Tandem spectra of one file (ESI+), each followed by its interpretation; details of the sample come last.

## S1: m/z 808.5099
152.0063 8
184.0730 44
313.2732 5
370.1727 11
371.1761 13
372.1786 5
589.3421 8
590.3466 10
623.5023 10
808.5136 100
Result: Likely the lipid PS 38:6 (C44H74NO10P, [M+H]+). (p = 0.80). It comes off at 43.8 min.
Peaks: 808.5136: C44H75NO10P+ precursor; 590.3466: C29H53NO9P+; 371.1761: C22H28O3P+; 313.2732: C19H37O3+; 184.0730: C5H15NO4P+

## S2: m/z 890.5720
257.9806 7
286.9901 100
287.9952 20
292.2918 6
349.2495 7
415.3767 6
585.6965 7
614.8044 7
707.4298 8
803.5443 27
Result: Best ion formula, uncertain: C46H85NO13P+. Another ion of the same compound would help confirm this. (p = 0.55). It comes off at 47.3 min.
Peaks: 803.5443: C43H80O11P+; 415.3767: C25H51O4+; 349.2495: C18H38O4P+; 257.9806: C8H5NO7P+

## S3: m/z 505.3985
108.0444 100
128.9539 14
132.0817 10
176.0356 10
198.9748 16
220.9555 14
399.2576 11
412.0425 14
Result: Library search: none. Ranked ion formulas (unconfirmed): C30H53N2O4+ 0.08. Low-mass fragments fit 108.0444 C6H6NO+. It comes off at 42.2 min.

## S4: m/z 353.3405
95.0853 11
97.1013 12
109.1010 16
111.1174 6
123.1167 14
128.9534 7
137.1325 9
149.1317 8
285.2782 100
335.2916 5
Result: Likely formula C23H44O2 ([M+H]+, ion C23H45O2+). (p = 0.88). It comes off at 42.5 min.
Peaks: 285.2782: C18H37O2+; 149.1317: C11H17+; 137.1325: C10H17+; 123.1167: C9H15+; 111.1174: C8H15+; 109.1010: C8H13+; 97.1013: C7H13+; 95.0853: C7H11+

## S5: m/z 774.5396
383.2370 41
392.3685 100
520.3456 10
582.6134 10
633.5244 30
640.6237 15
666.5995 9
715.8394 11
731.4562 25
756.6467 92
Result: Best ion formula, uncertain: C45H77NO7P+. It comes off at 46.9 min.

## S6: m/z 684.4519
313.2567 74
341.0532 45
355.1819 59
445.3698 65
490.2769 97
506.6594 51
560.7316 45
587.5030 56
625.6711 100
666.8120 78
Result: Likely siloxane background ion. A better scan would help confirm this. (p = 0.93). It comes off at 47.4 min.

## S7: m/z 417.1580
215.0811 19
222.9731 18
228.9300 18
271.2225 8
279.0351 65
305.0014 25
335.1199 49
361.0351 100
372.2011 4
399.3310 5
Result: Best ion formula, uncertain: C19H31O6P2+. A better scan would help confirm this. Some main peaks are unassigned, so the spectrum may be mixed. It comes off at 42.7 min.

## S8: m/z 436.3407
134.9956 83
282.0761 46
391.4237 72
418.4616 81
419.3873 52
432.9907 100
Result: Best ion formula, uncertain: C26H46NO4+. It comes off at 45.2 min.

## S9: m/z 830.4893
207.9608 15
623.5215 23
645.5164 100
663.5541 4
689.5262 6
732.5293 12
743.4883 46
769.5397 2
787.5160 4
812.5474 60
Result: Best ion formula, uncertain: C44H74NNaO10P+. A better scan would help confirm this. It comes off at 43.1 min.

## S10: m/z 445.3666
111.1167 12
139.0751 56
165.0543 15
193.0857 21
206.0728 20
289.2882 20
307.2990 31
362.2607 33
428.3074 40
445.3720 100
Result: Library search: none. No confident formula. Low-mass fragments fit 111.1167 C8H15+. It comes off at 40.5 min.

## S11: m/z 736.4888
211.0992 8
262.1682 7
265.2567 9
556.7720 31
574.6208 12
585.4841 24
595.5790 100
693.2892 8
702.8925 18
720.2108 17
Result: Composition C41H71NO8P+; not identified further. A better scan would help confirm this. It comes off at 47.0 min.

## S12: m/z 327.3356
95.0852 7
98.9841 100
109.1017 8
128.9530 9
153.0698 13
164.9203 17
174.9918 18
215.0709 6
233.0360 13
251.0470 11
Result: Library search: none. No confident formula. Low-mass fragments fit 109.1017 C8H13+, 95.0852 C7H11+. It comes off at 40.4 min.

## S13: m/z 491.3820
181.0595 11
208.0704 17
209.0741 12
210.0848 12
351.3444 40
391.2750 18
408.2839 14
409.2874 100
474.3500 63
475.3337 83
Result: Best ion formula, uncertain: C29H51N2O4+. A better scan would help confirm this. Some main peaks are unassigned, so the spectrum may be mixed. It comes off at 41.6 min.

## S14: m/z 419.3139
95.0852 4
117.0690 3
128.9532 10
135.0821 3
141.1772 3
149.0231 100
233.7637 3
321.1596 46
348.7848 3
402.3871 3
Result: Likely formula C26H42O4 ([M+H]+, ion C26H43O4+). Likely class: Benzene and substituted derivatives. (p = 0.86). It comes off at 40.4 min.
Peaks: 149.0231: C8H5O3+
Candidates for C26H42O4 [M+H]+, with the chance of each: 27% Diisononyl phthalate, CC(C)CCCCCCOC(=O)c1ccccc1C(=O)OCCCCCCC(C)C; 7% Octyl decyl phthalate, CCCCCCCCCCOC(=O)c1ccccc1C(=O)OCCCCCCCC; 5% 2-(16-methylheptadecoxycarbonyl)benzoic acid, CC(C)CCCCCCCCCCCCCCCOC(=O)c1ccccc1C(=O)O; 5% Dinonyl phthalate, CCCCCCCCCOC(=O)c1ccccc1C(=O)OCCCCCCCCC; 5% 2-octadecoxycarbonylbenzoic acid, CCCCCCCCCCCCCCCCCCOC(=O)c1ccccc1C(=O)O; 51% not listed

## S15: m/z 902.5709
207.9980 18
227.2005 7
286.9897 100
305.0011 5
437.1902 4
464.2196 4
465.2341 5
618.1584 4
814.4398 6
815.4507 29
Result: Likely the lipid PI 38:5 (C47H81O13P, [M+NH4]+). Another ion of the same compound would help confirm this. (p = 0.81). It comes off at 44.5 min.
Peaks: 227.2005: C14H27O2+

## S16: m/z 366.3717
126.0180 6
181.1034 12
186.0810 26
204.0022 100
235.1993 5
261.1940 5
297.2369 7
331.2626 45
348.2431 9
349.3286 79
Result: Composition C24H48NO+; not identified further. A better scan would help confirm this. Some main peaks are unassigned, so the spectrum may be mixed. It comes off at 45.5 min.

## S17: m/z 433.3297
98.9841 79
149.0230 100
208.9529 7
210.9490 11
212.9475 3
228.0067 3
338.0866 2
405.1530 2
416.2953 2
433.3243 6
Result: Best ion formula, uncertain: C27H45O4+. (p = 0.58). It comes off at 42.3 min.
Peaks: 149.0230: C8H5O3+
Candidates for C27H44O4 [M+H]+, with the chance of each: 16% 2-O-decyl 1-O-nonyl benzene-1,2-dicarboxylate, CCCCCCCCCCOC(=O)c1ccccc1C(=O)OCCCCCCCCC; 84% not listed

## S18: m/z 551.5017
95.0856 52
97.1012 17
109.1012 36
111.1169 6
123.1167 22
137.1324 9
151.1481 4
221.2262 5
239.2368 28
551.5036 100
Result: Composition C35H67O4+; not identified further. Likely class: Glycerolipids. (p = 1.00). It comes off at 47.6 min.
Peaks: 551.5036: C35H67O4+ precursor; 239.2368: C16H31O+; 221.2262: C16H29+; 151.1481: C11H19+; 137.1324: C10H17+; 123.1167: C9H15+; 111.1169: C8H15+; 109.1012: C8H13+; 97.1012: C7H13+; 95.0856: C7H11+

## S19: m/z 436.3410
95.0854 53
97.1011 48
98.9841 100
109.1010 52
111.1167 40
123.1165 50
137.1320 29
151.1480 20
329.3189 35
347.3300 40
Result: Best ion formula, uncertain: C26H46NO4+. A better scan would help confirm this. (p = 0.66). It comes off at 40.7 min.
Peaks: 347.3300: C24H43O+; 329.3189: C24H41+; 151.1480: C11H19+; 137.1320: C10H17+; 123.1165: C9H15+; 111.1167: C8H15+; 109.1010: C8H13+; 97.1011: C7H13+; 95.0854: C7H11+
Candidates for C26H42O4 [M+NH4]+, with the chance of each: 21% Maxacalcitol, C=C1C(=CC=C2CCCC3(C)C2CCC3C(C)OCCC(C)(C)O)CC(O)CC1O; 79% not listed

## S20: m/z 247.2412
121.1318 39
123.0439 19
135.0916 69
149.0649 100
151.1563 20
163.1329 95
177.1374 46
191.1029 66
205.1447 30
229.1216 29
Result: Composition C18H31+; not identified further. A better scan would help confirm this. Some main peaks are unassigned, so the spectrum may be mixed. It comes off at 41.5 min.

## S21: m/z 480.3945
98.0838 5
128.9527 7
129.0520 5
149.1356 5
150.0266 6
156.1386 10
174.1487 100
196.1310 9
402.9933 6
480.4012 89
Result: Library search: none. No confident formula. Low-mass fragments fit 174.1487 C9H20NO2+, 156.1386 C9H18NO+. It comes off at 41.1 min.

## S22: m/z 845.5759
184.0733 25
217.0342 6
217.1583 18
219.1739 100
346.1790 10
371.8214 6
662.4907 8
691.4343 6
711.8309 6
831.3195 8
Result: Tentatively the lipid PC 40:9 (C48H78NO8P, [M+NH4]+). A better scan would help confirm this. (p = 0.65). It comes off at 40.8 min.
Peaks: 691.4343: C39H64O8P+; 219.1739: C15H23O+; 217.1583: C15H21O+; 184.0733: C5H15NO4P+

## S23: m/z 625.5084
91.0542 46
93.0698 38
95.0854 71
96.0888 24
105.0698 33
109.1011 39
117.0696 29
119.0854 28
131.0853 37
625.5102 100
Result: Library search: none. No confident formula. Low-mass fragments fit 131.0853 C10H11+, 119.0854 C9H11+, 117.0696 C9H9+, 109.1011 C8H13+, 105.0698 C8H9+, 95.0854 C7H11+, 93.0698 C7H9+, 91.0542 C7H7+. Often a marker: 91.0542 (benzyl or tropylium); isomers are possible. It comes off at 42.5 min.

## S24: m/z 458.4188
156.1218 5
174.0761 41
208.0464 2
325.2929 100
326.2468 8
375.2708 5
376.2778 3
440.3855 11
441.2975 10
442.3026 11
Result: Composition C27H56NO4+; not identified further. A better scan would help confirm this. It comes off at 40.3 min.

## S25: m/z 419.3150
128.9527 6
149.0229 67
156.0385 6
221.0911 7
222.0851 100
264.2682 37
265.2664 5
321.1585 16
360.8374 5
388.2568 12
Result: Best ion formula, uncertain: C26H43O4+. A better scan would help confirm this. It comes off at 41.8 min.

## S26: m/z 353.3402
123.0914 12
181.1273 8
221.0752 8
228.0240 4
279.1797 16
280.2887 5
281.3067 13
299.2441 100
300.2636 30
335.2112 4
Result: Best ion formula, uncertain: C23H45O2+. A better scan would help confirm this. Some main peaks are unassigned, so the spectrum may be mixed. It comes off at 44.3 min.

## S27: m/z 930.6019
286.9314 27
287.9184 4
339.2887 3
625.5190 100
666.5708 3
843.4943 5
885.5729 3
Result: Best ion formula, uncertain: C49H89NO13P+. A better scan would help confirm this. (p = 0.70). It comes off at 44.8 min.
Peaks: 286.9314: C4H2NO12P+•

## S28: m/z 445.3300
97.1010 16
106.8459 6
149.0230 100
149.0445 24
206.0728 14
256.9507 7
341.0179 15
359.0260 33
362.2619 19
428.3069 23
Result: Best ion formula, uncertain: C28H45O4+. A better scan would help confirm this. It comes off at 42.8 min.

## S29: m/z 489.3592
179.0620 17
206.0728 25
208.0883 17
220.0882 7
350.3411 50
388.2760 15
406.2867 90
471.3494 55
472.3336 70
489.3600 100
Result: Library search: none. Ranked ion formulas (unconfirmed): C30H50ClN2O+ 0.27. Losses from the precursor: NH3 to 472.3336, H2O to 471.3494. It comes off at 45.3 min.

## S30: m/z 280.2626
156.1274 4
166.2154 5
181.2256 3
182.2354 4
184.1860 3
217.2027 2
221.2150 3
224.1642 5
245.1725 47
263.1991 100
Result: Composition C18H34NO+; not identified further. A better scan would help confirm this. Some main peaks are unassigned, so the spectrum may be mixed. It comes off at 44.2 min.

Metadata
Organism: Mus musculus
MS platform: LTQ Orbitrap Velos
Run details: extract: MPLEx chloroform/methanol, lipid phase; material: brain cortex; time: 1 days; treatment: wild-type West Nile virus; method: LC-MS/MS lipidomics, positive mode, C18 150 mm; strain: C57BL/6J
Dataset: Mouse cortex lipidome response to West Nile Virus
